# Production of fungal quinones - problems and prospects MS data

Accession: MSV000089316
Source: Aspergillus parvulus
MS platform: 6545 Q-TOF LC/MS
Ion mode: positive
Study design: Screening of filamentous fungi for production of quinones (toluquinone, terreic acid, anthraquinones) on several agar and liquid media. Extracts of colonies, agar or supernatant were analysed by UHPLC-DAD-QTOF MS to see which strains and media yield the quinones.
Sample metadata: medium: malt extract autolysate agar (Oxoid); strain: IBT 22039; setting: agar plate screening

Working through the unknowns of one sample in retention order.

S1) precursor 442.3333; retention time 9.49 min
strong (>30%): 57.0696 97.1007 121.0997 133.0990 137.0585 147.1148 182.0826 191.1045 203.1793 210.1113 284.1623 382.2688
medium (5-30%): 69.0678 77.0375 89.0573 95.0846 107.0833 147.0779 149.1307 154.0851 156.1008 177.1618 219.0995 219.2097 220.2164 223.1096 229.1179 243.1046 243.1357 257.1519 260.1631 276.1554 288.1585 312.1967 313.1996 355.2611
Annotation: Tentative composition C28H44NO3+. This scan alone may not settle the call.

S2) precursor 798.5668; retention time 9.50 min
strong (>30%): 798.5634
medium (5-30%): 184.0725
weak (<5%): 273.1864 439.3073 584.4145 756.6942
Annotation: Likely formula C44H80NO9P ([M+H]+, ion C44H81NO9P+).

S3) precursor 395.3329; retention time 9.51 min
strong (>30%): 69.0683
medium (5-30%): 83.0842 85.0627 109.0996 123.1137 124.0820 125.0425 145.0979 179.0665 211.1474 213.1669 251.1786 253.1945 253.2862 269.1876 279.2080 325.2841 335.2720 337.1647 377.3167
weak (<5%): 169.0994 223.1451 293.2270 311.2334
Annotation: Tentative composition C28H43O+. This scan alone may not settle the call. Much of the strong signal is not assigned to this ion.

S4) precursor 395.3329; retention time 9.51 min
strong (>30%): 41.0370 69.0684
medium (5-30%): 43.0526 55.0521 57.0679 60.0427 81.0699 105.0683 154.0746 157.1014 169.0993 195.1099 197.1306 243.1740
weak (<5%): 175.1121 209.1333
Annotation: Likely formula C28H42O ([M+H]+, ion C28H43O+). This scan alone may not settle the call.
Chance of each structure for C28H42O [M+H]+: dehydroergosterol, CC(C)C(C)C=CC(C)C1CCC2C3=CC=C4CC(O)CCC4(C)C3=CCC21C (27%); CC(=CCC(C)C)C(C)C1CCC2C3=CC(=O)C45CC4CCC5(C)C3CCC21C (6%); Ergosta-4,6,8,22E-tetraen-11beta-OL, CC(C)C(C)C=CC(C)C1CCC2C3=C(C(O)CC21C)C1(C)CCCC=C1C=C3 (5%); other (62%)

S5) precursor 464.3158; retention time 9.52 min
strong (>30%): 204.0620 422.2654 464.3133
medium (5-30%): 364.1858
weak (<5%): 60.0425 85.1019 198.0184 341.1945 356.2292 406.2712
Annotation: Tentative composition C28H43NNaO3+. Another ion of the same compound would help confirm this.

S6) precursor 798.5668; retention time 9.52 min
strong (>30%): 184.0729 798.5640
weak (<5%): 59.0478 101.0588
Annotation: Peaks explained: 184.0729 C5H15NO4P+, 59.0478 C3H7O+. Likely formula C44H80NO9P ([M+H]+, ion C44H81NO9P+). Likely class: Glycerophospholipids.

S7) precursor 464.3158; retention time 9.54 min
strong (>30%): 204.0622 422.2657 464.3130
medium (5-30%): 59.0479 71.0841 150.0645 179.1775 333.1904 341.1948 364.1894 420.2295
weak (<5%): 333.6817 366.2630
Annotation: Tentative composition C28H43NNaO3+. Another ion of the same compound would help confirm this.

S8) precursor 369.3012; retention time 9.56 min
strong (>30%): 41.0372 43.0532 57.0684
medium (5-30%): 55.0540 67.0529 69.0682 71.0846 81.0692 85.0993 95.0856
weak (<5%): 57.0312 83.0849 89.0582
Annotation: Composition C22H41O4+; not identified further.
